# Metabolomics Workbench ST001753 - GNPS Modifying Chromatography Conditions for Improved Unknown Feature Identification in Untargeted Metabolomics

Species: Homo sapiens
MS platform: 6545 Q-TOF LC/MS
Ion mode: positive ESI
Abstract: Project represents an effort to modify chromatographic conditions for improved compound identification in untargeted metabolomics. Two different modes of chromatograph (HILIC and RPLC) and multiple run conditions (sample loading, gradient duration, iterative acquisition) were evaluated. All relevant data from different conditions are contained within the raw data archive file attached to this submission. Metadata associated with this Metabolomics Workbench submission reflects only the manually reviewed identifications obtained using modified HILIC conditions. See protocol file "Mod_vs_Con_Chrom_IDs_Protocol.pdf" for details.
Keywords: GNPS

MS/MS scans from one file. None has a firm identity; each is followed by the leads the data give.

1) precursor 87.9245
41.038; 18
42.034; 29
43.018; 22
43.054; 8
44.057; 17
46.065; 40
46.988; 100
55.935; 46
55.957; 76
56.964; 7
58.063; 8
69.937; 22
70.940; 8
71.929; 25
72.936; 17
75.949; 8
Likely inorganic or metal-containing ion.

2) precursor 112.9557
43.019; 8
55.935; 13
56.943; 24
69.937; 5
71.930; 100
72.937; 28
Likely inorganic or metal-containing ion.

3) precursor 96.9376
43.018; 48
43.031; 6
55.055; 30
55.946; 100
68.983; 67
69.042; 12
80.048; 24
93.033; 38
Likely inorganic or metal-containing ion.

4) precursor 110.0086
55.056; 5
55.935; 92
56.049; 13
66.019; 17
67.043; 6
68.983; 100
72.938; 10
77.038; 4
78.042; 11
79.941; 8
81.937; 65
Likely inorganic or metal-containing ion.

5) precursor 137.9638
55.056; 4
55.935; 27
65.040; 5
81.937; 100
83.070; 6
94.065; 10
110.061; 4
Likely inorganic or metal-containing ion.

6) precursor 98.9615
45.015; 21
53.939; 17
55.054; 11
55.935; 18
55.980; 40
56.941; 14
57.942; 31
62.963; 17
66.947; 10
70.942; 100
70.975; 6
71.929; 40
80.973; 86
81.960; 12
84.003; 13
Likely inorganic or metal-containing ion.

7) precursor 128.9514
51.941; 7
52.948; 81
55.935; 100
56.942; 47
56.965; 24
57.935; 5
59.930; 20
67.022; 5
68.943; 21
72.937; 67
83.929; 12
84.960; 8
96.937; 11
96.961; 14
Likely inorganic or metal-containing ion.

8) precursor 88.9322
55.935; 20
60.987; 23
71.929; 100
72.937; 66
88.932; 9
Likely inorganic or metal-containing ion.

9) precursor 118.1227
44.050; 26 C2H6N+ loss of C4H10O
45.034; 11
46.065; 5 C2H8N+ loss of C4H8O
58.066; 67 C3H8N+ loss of C3H8O
59.073; 100
67.936; 6
72.081; 33 C4H10N+ loss of C2H6O
72.937; 17
85.938; 4
100.112; 16 C6H14N+ loss of H2O
118.123; 11 C6H16NO+ precursor
Likely N,N-Diethylethanolamine, CCN(CC)CCO (C6H15NO, [M+H]+).
Possible structures for C6H15NO [M+H]+ (probability): N,N-Diethylethanolamine, CCN(CC)CCO: 0.79 | none of these: 0.21

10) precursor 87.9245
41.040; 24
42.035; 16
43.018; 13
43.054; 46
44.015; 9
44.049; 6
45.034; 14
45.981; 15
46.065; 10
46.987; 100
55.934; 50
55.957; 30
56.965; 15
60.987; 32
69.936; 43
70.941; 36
Unassigned.

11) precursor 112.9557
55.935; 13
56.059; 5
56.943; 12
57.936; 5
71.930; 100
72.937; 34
Likely inorganic or metal-containing ion.

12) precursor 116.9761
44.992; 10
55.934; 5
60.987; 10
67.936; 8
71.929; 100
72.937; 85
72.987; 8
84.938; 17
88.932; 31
Likely inorganic or metal-containing ion.

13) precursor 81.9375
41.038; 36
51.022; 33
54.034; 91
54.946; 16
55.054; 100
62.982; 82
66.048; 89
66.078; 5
No annotation.

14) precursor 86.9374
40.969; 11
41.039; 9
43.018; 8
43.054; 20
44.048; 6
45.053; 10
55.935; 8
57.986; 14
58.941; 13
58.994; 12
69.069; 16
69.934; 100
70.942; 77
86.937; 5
No annotation.

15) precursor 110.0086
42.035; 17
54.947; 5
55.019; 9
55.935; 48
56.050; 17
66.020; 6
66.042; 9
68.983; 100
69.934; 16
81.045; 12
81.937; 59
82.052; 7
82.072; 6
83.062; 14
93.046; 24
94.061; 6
Likely inorganic or metal-containing ion.

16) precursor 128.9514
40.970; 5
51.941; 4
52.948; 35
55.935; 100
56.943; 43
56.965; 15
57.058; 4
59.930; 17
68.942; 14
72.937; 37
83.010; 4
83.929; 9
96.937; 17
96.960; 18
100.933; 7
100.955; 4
Likely inorganic or metal-containing ion.

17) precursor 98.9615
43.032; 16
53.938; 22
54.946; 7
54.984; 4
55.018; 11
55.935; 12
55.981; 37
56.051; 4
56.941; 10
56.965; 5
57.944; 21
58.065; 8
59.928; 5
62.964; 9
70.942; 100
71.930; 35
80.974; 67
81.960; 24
Likely inorganic or metal-containing ion.

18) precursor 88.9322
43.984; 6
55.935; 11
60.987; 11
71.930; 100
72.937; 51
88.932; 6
Likely inorganic or metal-containing ion.

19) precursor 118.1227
44.050; 34 C2H6N+ loss of C4H10O
45.034; 18 C2H5O+ loss of C4H11N
46.066; 9 C2H8N+ loss of C4H8O
55.934; 4
58.065; 85 C3H8N+ loss of C3H8O
59.073; 100
70.065; 6 C4H8N+ loss of C2H8O
71.930; 10
72.081; 32 C4H10N+ loss of C2H6O
72.936; 14
74.096; 10 C4H12N+ loss of C2H4O
76.934; 7
100.112; 23 C6H14N+ loss of H2O
118.121; 6 C6H16NO+ precursor
Likely N,N-Diethylethanolamine, CCN(CC)CCO (C6H15NO, [M+H]+). Likely class: Organonitrogen compounds.
Possible structures for C6H15NO [M+H]+ (probability): N,N-Diethylethanolamine, CCN(CC)CCO: 0.79 | none of these: 0.21

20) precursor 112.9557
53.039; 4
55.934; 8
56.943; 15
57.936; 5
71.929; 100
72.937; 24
Likely inorganic or metal-containing ion.

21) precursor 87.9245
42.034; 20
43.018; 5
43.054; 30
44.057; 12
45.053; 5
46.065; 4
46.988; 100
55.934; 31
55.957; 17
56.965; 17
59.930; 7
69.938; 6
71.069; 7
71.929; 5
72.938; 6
Likely inorganic or metal-containing ion.

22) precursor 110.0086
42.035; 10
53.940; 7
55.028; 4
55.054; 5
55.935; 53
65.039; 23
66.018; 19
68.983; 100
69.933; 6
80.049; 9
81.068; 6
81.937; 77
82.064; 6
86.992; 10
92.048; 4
Likely inorganic or metal-containing ion.
